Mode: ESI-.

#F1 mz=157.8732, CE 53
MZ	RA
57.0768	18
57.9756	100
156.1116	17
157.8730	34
Likely inorganic or metal-containing ion. This scan alone may not settle the call. Confidence 0.78. Observed at 1266 s.

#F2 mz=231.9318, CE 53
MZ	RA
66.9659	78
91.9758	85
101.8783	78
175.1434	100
Likely inorganic or metal-containing ion. Confidence 0.65. Observed at 1253 s.

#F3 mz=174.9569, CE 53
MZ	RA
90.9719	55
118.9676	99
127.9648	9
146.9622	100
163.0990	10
Mass differences fit CO to 146.9622. No formula scored well. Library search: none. Observed at 1278 s.

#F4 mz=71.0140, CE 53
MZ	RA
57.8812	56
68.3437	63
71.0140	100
Tentative composition C3H3O2-. This ion alone may not settle the call. Some main peaks are unassigned, so the spectrum may be mixed. Observed at 1279 s.

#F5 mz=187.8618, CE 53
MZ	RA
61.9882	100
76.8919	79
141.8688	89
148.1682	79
Likely inorganic or metal-containing ion. Confidence 0.65. Observed at 1285 s.

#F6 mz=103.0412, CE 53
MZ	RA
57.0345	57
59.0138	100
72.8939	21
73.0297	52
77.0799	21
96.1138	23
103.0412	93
No formula scored well. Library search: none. Observed at 1288 s.

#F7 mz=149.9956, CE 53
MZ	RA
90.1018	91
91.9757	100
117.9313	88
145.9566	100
Likely inorganic or metal-containing ion. Confidence 0.65. Observed at 1265 s.

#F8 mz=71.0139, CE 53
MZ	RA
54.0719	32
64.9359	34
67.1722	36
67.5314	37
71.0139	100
Tentative composition C3H3O2-. This ion alone may not settle the call. Observed at 1253 s.

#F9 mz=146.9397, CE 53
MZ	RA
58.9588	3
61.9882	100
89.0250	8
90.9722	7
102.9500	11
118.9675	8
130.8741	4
No formula scored well. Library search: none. The spectrum may be mixed. Observed at 1249 s.

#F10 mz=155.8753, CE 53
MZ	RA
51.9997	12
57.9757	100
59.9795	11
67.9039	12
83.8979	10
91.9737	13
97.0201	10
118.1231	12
Likely inorganic or metal-containing ion. Confidence 0.65. Observed at 1239 s.

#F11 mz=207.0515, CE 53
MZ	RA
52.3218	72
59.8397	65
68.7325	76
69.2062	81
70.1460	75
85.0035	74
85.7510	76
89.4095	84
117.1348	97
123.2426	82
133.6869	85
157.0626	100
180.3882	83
Tentative composition C8H7N4O3-. This ion alone may not settle the call. Some main peaks are unassigned, so the spectrum may be mixed. Observed at 1265 s.

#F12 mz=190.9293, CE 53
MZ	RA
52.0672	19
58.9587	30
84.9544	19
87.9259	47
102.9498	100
Likely inorganic or metal-containing ion. Confidence 0.65. Observed at 1298 s.

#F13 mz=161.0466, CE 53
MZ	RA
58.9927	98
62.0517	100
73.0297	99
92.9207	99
Tentative composition C7H5N4O-. This scan alone may not settle the call. The spectrum may be mixed. Observed at 1259 s.

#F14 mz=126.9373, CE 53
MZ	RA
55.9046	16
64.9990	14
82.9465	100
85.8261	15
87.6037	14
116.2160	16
Likely inorganic or metal-containing ion. This scan alone may not settle the call. Confidence 0.78. Observed at 1272 s.

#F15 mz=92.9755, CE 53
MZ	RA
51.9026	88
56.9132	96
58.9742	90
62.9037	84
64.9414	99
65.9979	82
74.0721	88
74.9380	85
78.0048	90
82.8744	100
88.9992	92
Likely inorganic or metal-containing ion. Confidence 0.65. Observed at 1249 s.

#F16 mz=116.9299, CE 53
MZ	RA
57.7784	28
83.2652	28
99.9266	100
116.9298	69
Likely inorganic or metal-containing ion. This scan alone may not settle the call. Confidence 0.78. The spectrum may be mixed. Observed at 1239 s.

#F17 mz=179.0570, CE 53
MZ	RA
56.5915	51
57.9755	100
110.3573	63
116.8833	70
Tentative composition C7H7N4O2-. This ion alone may not settle the call. Some main peaks are unassigned, so the spectrum may be mixed. The spectrum may be mixed. Observed at 1263 s.

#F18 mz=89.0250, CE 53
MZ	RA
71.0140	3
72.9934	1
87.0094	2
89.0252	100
Mass differences fit H2O to 71.0140. C3H5O3-; most likely C3H6O3 as [M-H]-. No structure assigned. Confidence 0.84. Observed at 1298 s.
Possible structures for C3H6O3 [M-H]- (probability): Lactic acid, CC(O)C(=O)O 0.17; 1,1-dihydroxypropan-2-one, CC(=O)C(O)O 0.08; Dihydroxyacetone, O=C(CO)CO 0.06; prop-2-ene-1,1,2-triol, C=C(O)C(O)O 0.05; 3,3-dihydroxypropanal, O=CCC(O)O 0.04; not listed 0.60

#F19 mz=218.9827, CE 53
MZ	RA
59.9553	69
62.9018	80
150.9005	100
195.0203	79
Likely inorganic or metal-containing ion. Confidence 0.65. Observed at 1263 s.

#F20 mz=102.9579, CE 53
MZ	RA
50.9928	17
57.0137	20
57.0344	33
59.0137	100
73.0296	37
No formula scored well. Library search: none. The spectrum may be mixed. Observed at 1296 s.

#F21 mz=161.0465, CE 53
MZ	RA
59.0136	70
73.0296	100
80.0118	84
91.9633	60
Tentative composition C7H5N4O-. The spectrum may be mixed. Observed at 1282 s.

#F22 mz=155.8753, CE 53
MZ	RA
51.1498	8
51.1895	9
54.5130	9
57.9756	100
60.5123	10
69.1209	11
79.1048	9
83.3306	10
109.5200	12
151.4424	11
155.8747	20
Likely inorganic or metal-containing ion. This scan alone may not settle the call. Confidence 0.78. Observed at 1262 s.

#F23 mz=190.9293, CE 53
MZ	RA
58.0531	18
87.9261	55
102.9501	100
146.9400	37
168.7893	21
Likely inorganic or metal-containing ion. Confidence 0.65. Observed at 1275 s.

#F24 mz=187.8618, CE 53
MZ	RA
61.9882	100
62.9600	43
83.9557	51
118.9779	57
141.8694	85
Likely inorganic or metal-containing ion. Confidence 0.65. Observed at 1262 s.

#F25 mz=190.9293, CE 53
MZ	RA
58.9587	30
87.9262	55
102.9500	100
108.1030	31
Likely inorganic or metal-containing ion. Confidence 0.65. Observed at 1252 s.

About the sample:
Sample origin: Rattus norvegicus
Mass spectrometer: Thermo Q Exactive Orbitrap
Sample metadata: dose: 15 mg/kg/day; treatment: fluoxetine; material: serum; time: 3 weeks treatment; health: control (group housed); chromatography: HILIC; SeQuant ZIC-HILIC (150 x 2.1mm,5um)
Data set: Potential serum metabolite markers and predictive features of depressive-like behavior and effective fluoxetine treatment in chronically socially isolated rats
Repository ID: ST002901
